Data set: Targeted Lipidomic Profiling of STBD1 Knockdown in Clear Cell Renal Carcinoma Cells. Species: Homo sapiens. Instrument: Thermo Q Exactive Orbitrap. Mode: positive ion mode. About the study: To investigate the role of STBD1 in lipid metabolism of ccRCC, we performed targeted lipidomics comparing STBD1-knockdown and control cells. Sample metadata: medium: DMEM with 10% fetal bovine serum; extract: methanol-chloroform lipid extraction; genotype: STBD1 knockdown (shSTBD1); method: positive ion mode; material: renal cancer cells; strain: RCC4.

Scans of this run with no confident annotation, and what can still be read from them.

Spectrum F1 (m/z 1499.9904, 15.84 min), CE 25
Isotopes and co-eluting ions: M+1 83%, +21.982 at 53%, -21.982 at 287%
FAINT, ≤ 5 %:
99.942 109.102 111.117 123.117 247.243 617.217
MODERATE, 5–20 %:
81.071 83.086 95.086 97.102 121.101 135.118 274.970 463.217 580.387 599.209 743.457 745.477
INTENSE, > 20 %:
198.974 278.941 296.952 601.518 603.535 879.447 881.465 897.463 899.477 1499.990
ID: By mass alone: 135.118 C10H15+, 97.102 C7H13+, 95.086 C7H11+, 83.086 C6H11+, 81.071 C6H9+.

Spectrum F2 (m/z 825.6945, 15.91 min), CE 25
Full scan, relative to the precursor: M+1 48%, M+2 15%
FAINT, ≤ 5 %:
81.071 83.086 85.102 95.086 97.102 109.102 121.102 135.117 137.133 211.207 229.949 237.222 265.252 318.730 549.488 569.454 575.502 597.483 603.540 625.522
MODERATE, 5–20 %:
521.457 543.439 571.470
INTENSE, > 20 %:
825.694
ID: The ion is C51H94NaO6+. Likely class: Glycerolipids. (p = 0.99).
Assigned peaks: 81.071 C6H9+ | 83.086 C6H11+ | 85.102 C6H13+ | 95.086 C7H11+ | 97.102 C7H13+ | 109.102 C8H13+ | 121.102 C9H13+ | 135.117 C10H15+ | 137.133 C10H17+ | 211.207 C14H27O+ | 237.222 C16H29O+ | 265.252 C16H34NaO+ | 521.457 C31H62NaO4+ | 549.488 C33H66NaO4+ | 575.502 C35H68NaO4+ | 825.694 precursor

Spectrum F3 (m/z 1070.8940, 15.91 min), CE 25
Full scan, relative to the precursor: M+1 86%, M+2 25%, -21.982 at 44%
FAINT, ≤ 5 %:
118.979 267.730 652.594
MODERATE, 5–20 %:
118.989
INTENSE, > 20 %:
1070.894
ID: Tentative composition C64H121NNaO9+. Another ion of the same compound would help confirm this.

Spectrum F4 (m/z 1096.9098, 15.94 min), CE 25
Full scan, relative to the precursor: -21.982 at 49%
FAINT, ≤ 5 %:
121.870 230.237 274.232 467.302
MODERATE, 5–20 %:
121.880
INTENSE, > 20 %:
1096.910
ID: Likely siloxane background ion. A better scan would help confirm this. (p = 0.93)

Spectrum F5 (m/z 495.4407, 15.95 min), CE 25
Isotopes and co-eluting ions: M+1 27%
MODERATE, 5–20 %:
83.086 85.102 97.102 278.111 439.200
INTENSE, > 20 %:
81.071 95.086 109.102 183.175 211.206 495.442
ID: Tentative composition C31H59O4+. (p = 0.80).
Assigned peaks: 81.071 C6H9+ | 83.086 C6H11+ | 85.102 C6H13+ | 95.086 C7H11+ | 97.102 C7H13+ | 109.102 C8H13+ | 183.175 C12H23O+ | 495.442 precursor

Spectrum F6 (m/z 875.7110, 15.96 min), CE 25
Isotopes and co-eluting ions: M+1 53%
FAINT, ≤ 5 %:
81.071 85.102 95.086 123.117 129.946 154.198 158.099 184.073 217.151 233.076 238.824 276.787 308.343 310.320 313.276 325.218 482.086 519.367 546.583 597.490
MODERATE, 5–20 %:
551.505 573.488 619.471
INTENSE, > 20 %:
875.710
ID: Tentative composition C55H96NaO6+.
Assigned peaks: 81.071 C6H9+ | 85.102 C6H13+ | 95.086 C7H11+ | 123.117 C9H15+ | 184.073 C9H12O4+• | 313.276 C19H37O3+ | 325.218 C22H29O2+ | 519.367 C29H52NaO6+ | 573.488 C35H66NaO4+ | 597.490 C39H65O4+ | 619.471 C39H64NaO4+ | 875.710 precursor

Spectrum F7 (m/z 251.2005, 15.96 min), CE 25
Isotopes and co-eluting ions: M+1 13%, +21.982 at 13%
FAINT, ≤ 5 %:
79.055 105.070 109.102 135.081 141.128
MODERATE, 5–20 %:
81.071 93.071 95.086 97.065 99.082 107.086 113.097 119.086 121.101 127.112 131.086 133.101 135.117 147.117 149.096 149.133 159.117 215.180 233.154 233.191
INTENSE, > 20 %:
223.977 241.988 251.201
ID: The ion is C16H27O2+.

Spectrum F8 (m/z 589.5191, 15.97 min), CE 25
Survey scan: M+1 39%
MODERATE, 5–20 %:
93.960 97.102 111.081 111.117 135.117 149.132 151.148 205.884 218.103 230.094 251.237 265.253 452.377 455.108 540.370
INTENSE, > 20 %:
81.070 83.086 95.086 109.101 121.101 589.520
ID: Ion C38H69O4+, likely [M+H-H2O]+ of C38H70O5; structure open. (p = 0.83).
Assigned peaks: 81.070 C6H9+ | 83.086 C6H11+ | 95.086 C7H11+ | 97.102 C7H13+ | 109.101 C8H13+ | 111.081 C7H11O+ | 111.117 C8H15+ | 121.101 C9H13+ | 135.117 C10H15+ | 149.132 C11H17+ | 589.520 precursor

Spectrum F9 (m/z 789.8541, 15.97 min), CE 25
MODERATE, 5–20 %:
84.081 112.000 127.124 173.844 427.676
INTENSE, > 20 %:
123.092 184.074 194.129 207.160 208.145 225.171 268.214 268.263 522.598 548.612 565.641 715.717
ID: By mass alone: 127.124 C7H15N2+, 123.092 C7H11N2+, 84.081 C5H10N+. Possible markers: 84.081 (lysine or pipecolate immonium). The spectrum may be mixed.

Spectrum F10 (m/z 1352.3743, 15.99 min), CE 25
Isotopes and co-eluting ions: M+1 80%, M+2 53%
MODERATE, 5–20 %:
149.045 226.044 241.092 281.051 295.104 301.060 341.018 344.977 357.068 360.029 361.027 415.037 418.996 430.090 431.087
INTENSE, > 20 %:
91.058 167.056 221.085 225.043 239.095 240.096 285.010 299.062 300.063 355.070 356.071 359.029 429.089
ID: Likely siloxane background ion. (p = 0.95)

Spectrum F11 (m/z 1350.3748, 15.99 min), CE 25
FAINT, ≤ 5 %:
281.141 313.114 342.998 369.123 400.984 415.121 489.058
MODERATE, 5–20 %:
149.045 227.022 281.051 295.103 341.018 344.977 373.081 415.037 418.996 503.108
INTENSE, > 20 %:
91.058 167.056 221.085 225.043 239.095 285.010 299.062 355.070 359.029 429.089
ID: Likely siloxane background ion. (p = 0.95)

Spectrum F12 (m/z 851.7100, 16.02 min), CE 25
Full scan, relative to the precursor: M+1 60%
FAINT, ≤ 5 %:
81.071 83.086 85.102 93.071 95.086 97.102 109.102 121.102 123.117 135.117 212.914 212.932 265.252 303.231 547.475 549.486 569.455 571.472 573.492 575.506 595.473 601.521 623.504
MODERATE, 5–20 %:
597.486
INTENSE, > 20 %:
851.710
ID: The ion is C53H96NaO6+. Likely class: Glycerolipids. (p = 1.00).
Assigned peaks: 81.071 C6H9+ | 83.086 C6H11+ | 85.102 C6H13+ | 93.071 C7H9+ | 95.086 C7H11+ | 97.102 C7H13+ | 109.102 C8H13+ | 121.102 C9H13+ | 123.117 C9H15+ | 135.117 C10H15+ | 265.252 C16H34NaO+ | 303.231 C18H32NaO2+ | 547.475 C35H63O4+ | 571.472 C35H64NaO4+ | 573.492 C37H65O4+ | 575.506 C37H67O4+ | 595.473 C37H64NaO4+ | 623.504 C39H68NaO4+ | 851.710 precursor

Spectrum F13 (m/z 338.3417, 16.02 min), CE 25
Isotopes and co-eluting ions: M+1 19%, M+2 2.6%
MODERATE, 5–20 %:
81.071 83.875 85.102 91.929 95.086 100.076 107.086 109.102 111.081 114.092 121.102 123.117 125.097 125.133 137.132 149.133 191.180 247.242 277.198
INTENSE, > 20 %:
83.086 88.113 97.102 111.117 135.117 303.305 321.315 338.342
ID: Ion C22H44NO+, likely [M+H]+ of C22H43NO; structure open. Likely class: Fatty Acyls. (p = 0.92).
Assigned peaks: 81.071 C6H9+ | 83.086 C6H11+ | 85.102 C6H13+ | 88.113 C5H14N+ | 95.086 C7H11+ | 97.102 C7H13+ | 100.076 C5H10NO+ | 107.086 C8H11+ | 109.102 C8H13+ | 111.081 C7H11O+ | 111.117 C8H15+ | 114.092 C6H12NO+ | 121.102 C9H13+ | 123.117 C9H15+ | 125.097 C8H13O+ | 125.133 C9H17+ | 135.117 C10H15+ | 137.132 C10H17+ | 149.133 C11H17+ (C11H27NO lost) | 338.342 precursor

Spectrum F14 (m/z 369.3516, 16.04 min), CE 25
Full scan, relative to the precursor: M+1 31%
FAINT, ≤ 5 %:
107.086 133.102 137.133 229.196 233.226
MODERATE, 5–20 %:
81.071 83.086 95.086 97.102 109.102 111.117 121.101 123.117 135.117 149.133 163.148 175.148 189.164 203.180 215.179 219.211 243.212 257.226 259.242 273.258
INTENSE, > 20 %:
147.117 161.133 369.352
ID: [M+H-2H2O]+ of C27H48O2; a weak lead is 5-beta-cholestan-3-beta,6-beta-diol, CC(C)CCCC(C)C1CCC2C3CC(O)C4CC(O)CCC4(C)C3CCC12C or something close to it. Likely class: Steroids and steroid derivatives. (p = 0.68).
Assigned peaks: 81.071 C6H9+ | 83.086 C6H11+ | 95.086 C7H11+ | 97.102 C7H13+ | 107.086 C8H11+ | 109.102 C8H13+ | 111.117 C8H15+ | 121.101 C9H13+ | 123.117 C9H15+ | 133.102 C10H13+ | 135.117 C10H15+ | 137.133 C10H17+ | 147.117 C11H15+ | 149.133 C11H17+ | 161.133 C12H17+ | 163.148 C12H19+ | 175.148 C13H19+ (C14H26 lost) | 189.164 C14H21+ (C13H24 lost) | 203.180 C15H23+ (C12H22 lost) | 215.179 C16H23+ (C11H22 lost) | 229.196 C17H25+ (C10H20 lost) | 243.212 C18H27+ (C9H18 lost) | 273.258 C20H33+ (C7H12 lost) | 369.352 precursor
Candidates, with the chance of each: Cholesterol, CC(C)CCCC(C)C1CCC2C3CC=C4CC(O)CCC4(C)C3CCC12C as [M+H-H2O]+ (0.30) | 5-beta-cholestan-3-beta,6-beta-diol, CC(C)CCCC(C)C1CCC2C3CC(O)C4CC(O)CCC4(C)C3CCC12C as [M+H-2H2O]+ (0.05) | other (0.65)

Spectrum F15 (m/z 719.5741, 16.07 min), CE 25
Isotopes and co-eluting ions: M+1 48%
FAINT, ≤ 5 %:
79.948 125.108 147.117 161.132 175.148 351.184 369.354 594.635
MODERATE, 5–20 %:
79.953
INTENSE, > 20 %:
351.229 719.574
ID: The ion is C49H76NaO2+. Another ion of the same compound would help confirm this.

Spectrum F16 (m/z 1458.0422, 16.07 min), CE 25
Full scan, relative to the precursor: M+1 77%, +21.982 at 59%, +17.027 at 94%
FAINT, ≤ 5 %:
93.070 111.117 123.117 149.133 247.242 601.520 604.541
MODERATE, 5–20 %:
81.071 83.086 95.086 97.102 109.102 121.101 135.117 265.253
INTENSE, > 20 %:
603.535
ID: The ion is C81H151O17P2+. Much of the strong signal is not assigned to this ion.

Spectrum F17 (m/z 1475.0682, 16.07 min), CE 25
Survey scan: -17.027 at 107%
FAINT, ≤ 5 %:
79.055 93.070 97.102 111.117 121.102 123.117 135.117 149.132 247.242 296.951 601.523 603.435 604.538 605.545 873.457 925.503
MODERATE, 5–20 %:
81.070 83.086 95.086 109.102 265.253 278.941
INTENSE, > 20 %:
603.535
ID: The ion is C81H154NO17P2+. Much of the strong signal is not assigned to this ion.

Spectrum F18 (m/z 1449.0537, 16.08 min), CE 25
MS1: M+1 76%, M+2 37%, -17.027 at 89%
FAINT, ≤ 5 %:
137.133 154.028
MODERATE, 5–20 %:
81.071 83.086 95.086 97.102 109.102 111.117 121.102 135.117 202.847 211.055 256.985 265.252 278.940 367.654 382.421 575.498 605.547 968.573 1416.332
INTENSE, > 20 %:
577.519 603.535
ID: The ion is C79H152NO17P2+. Much of the strong signal is not assigned to this ion.

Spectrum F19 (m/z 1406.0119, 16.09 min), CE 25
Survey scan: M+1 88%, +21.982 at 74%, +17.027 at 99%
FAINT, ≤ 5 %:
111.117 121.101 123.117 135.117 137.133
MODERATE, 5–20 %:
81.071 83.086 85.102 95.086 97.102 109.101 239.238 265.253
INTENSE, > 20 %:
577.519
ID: The ion is C77H147O17P2+. Much of the strong signal is not assigned to this ion.
